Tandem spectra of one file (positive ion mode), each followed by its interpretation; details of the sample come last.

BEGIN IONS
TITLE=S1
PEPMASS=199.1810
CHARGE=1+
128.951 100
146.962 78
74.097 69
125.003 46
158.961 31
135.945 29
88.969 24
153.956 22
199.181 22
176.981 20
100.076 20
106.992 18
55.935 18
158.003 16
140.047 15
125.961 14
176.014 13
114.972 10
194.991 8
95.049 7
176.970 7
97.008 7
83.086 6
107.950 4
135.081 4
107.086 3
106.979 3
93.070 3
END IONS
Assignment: Tentative composition C11H23N2O+. A better scan would help confirm this. Much of the strong signal is not assigned to this ion. It comes off at 113 s.

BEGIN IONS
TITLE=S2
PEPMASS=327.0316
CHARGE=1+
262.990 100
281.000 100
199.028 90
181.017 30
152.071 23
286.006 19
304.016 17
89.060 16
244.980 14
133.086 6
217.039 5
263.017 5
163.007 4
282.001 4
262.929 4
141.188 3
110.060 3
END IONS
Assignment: By mass alone: 89.060 C4H9O2+. It comes off at 116 s.

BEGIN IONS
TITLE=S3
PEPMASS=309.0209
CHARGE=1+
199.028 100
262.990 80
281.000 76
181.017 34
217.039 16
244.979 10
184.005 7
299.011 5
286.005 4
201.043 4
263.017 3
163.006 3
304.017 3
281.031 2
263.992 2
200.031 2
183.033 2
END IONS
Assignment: Likely calcium adduct ion: CaC11H13N2O4S+. (p = 0.67). It comes off at 116 s.

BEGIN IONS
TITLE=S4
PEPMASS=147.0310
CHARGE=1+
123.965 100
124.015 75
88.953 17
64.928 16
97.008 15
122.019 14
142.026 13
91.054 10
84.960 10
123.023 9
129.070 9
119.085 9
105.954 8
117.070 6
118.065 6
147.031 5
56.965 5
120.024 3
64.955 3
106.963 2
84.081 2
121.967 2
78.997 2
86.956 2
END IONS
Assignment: No confident match or formula. It comes off at 117 s.

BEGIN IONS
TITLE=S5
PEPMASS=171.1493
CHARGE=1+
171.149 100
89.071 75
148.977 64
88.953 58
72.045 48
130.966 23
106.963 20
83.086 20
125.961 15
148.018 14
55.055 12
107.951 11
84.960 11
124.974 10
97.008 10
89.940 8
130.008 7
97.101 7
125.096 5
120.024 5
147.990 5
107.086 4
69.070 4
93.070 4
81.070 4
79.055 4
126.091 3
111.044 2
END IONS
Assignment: C9H19N2O+; most likely C9H18N2O as [M+H]+. No structure assigned. It comes off at 117 s.

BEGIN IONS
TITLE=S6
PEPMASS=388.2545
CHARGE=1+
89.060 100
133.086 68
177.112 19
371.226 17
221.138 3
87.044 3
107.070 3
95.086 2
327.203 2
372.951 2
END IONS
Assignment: [M+NH4]+ of C16H34O9, probably Octaethylene glycol, OCCOCCOCCOCCOCCOCCOCCOCCO. Likely class: Organooxygen compounds. (p = 0.75). It comes off at 117 s.
Assigned peaks: 177.112: C8H17O4+ from *CCOCCOCCOCCO; 133.086: C6H13O3+ from *CCOCCOCCO; 89.060: C4H9O2+ from *CCOCCO
Candidates for C16H34O9 [M+NH4]+, with the chance of each: 75% Octaethylene glycol, OCCOCCOCCOCCOCCOCCOCCOCCO; 25% something else

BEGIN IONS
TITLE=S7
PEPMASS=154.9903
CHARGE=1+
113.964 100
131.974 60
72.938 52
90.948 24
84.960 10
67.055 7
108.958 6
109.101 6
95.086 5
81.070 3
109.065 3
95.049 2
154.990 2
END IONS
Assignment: Likely inorganic or metal-containing ion. (p = 0.80). It comes off at 120 s.

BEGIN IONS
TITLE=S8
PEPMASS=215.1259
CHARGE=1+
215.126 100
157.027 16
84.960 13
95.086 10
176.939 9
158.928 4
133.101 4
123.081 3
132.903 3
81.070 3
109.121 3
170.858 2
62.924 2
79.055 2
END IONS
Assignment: No annotation. It comes off at 121 s.

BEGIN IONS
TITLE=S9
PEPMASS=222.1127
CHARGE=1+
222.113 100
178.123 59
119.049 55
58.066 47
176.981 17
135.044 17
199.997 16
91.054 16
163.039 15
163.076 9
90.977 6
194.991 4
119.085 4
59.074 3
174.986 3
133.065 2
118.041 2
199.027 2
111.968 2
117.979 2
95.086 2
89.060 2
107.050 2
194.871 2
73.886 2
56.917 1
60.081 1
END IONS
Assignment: Tentative composition C12H16NO3+. (p = 0.77). It comes off at 122 s.
Assigned peaks: 222.113: C12H16NO3+ precursor; 178.123: C11H16NO+; 163.076: C10H11O2+; 163.039: C9H7O3+; 135.044: C8H7O2+; 133.065: C9H9O+; 119.085: C9H11+; 119.049: C8H7O+; 91.054: C7H7+; 58.066: C3H8N+

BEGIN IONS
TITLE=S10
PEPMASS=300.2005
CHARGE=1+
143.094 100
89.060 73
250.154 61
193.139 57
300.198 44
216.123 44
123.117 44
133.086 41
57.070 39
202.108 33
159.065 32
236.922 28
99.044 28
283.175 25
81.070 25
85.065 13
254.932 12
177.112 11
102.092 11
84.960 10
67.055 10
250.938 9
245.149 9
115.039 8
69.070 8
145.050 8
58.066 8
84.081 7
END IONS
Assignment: Neutral losses: NH3 to 283.175. By mass alone: 123.117 C9H15+, 102.092 C5H12NO+, 99.044 C5H7O2+, 89.060 C4H9O2+, 85.065 C5H9O+, 84.081 C5H10N+, 81.070 C6H9+, 69.070 C5H9+, 67.055 C5H7+, 58.066 C3H8N+, 57.070 C4H9+. It comes off at 123 s.

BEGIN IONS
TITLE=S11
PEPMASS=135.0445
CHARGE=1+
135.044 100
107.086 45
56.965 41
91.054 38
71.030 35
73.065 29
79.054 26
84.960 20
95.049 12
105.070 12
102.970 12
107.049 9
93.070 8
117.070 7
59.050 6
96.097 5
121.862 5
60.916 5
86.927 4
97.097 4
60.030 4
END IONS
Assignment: Tentative composition C8H7O2+. Possibly formed in the source. It comes off at 123 s.

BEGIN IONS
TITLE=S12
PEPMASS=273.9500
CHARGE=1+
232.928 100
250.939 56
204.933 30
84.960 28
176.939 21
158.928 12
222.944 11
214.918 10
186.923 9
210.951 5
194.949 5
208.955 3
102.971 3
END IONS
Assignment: Likely inorganic or metal-containing ion. (p = 0.80). It comes off at 123 s.

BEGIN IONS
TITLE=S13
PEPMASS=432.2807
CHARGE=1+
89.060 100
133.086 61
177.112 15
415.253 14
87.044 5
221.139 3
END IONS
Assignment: [M+NH4]+ of C18H38O10, probably Nonaethylene glycol, OCCOCCOCCOCCOCCOCCOCCOCCOCCO. Likely class: Organooxygen compounds. (p = 0.88). It comes off at 123 s.
Assigned peaks: 415.253: C18H39O10+; 177.112: C8H17O4+ from *CCOCCOCCOCCO; 133.086: C6H13O3+ from *CCOCCOCCO; 89.060: C4H9O2+ from *CCOCCO; 87.044: C4H7O2+
Candidates for C18H38O10 [M+NH4]+, with the chance of each: 88% Nonaethylene glycol, OCCOCCOCCOCCOCCOCCOCCOCCOCCO; 12% something else

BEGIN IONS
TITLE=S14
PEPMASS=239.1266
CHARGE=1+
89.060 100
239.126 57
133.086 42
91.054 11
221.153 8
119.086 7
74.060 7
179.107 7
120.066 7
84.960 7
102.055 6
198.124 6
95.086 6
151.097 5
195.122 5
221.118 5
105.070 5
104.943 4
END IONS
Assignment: Formula candidates: C13H19O4+ (score 0.65, explains 63%). The first would be C13H18O4 as [M+H]+. Under C13H19O4+: assigned ions: 221.118 C13H17O3+, 179.107 C11H15O2+, 151.097 C6H15O4+, 133.086 C6H13O3+, 119.086 C9H11+, 105.070 C8H9+, 95.086 C7H11+, 91.054 C7H7+, 89.060 C4H9O2+. It comes off at 124 s.

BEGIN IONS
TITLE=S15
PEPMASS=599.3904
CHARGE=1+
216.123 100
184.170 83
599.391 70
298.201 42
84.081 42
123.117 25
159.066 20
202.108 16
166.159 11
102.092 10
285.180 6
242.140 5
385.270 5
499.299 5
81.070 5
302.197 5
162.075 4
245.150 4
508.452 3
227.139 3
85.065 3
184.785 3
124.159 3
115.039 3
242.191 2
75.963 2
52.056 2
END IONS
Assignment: Tentative composition C31H55N2O9+. (p = 0.67). It comes off at 124 s.
Assigned peaks: 599.391: C31H55N2O9+ precursor; 385.270: C20H37N2O5+; 302.197: C15H28NO5+; 298.201: C16H28NO4+; 285.180: C14H25N2O4+; 242.140: C12H20NO4+; 216.123: C10H18NO4+; 202.108: C9H16NO4+; 184.170: C11H22NO+; 166.159: C11H20N+; 159.066: C7H11O4+; 123.117: C9H15+; 102.092: C5H12NO+; 84.081: C5H10N+; 81.070: C6H9+

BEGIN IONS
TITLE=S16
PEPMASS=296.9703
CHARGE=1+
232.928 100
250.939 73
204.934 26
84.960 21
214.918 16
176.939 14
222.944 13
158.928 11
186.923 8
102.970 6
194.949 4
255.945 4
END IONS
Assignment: Likely inorganic or metal-containing ion. (p = 0.80). It comes off at 125 s.

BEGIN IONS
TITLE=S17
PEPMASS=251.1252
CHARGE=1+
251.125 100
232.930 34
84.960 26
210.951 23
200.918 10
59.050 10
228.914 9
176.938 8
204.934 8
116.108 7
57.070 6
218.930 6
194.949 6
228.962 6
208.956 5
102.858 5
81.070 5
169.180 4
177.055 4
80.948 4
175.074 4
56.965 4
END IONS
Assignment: Tentative composition C12H20NaO4+. A better scan would help confirm this. It comes off at 126 s.

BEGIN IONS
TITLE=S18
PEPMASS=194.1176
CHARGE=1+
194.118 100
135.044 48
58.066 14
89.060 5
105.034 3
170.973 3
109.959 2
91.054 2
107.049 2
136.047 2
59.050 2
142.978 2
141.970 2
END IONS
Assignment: Tentatively (4-carboxyphenyl)methyl-trimethylazanium, C[N+](C)(C)Cc1ccc(C(=O)O)cc1 (C11H16NO2, [M]+). (p = 0.55). It comes off at 126 s.
Assigned peaks: 194.118: C11H16NO2+ precursor; 135.044: C8H7O2+; 107.049: C7H7O+; 105.034: C7H5O+; 91.054: C7H7+; 59.050: C3H7O+; 58.066: C3H8N+
Candidates for C11H16NO2 [M]+, with the chance of each: 55% (4-carboxyphenyl)methyl-trimethylazanium, C[N+](C)(C)Cc1ccc(C(=O)O)cc1; 6% (3-carboxyphenyl)methyl-trimethylazanium, C[N+](C)(C)Cc1cccc(C(=O)O)c1; 39% something else

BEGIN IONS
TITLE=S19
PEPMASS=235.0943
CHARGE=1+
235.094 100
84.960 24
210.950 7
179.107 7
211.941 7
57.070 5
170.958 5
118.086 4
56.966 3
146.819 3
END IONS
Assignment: Ion formula C11H16NaO4+; adduct and structure open. This ion alone may not settle the call. It comes off at 126 s.

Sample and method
Organism or sample type: Homo sapiens
Acquired on: Q Exactive
Sample metadata: material: standard mix of compounds; run type: standard; method: C18 positive ESI, Q Exactive
Dataset: Amerindians UrbanizationGradient
